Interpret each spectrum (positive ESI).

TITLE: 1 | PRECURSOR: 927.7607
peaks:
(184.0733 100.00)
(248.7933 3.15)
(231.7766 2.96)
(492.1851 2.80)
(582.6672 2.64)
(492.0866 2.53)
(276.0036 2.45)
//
Probably PC 46:2, C54H104NO8P, as [M+H]+. What was isolated is the M+1 isotope of that ion. (p = 0.76). Retention time: 637 s. CE 21.

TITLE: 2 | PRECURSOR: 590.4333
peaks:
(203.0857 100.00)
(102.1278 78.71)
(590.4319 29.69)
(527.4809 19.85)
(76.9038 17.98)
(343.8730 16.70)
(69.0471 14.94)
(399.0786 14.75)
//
Candidate ion formulas, none certain: C35H61NO4P+ (score 0.14, explains 48%). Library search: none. Retention time: 639 s. CE 21.

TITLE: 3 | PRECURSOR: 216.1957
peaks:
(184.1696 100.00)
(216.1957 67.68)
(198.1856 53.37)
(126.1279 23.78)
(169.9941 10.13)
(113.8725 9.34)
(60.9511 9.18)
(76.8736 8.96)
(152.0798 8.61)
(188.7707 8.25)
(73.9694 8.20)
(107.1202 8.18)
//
Best ion formula, uncertain: C12H26NO2+. This spectrum alone may not be enough to confirm it. (p = 0.84). Retention time: 638 s. CE 21.
Peaks:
- 216.1957 C12H26NO2+ (precursor)
- 198.1856 C12H24NO+
- 184.1696 C11H22NO+
- 126.1279 C8H16N+

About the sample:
Species: Homo sapiens; human cytomegalovirus
Acquired on: Thermo Orbitrap Exploris 240
Sample: material: cultured primary fibroblast cells; time: 72 hours post infection; strain: primary human foreskin fibroblasts (HFF); treatment: HCMV infection with phosphonoacetic acid; dose: 100 ug/mL; method: positive mode, reversed phase C18
Title: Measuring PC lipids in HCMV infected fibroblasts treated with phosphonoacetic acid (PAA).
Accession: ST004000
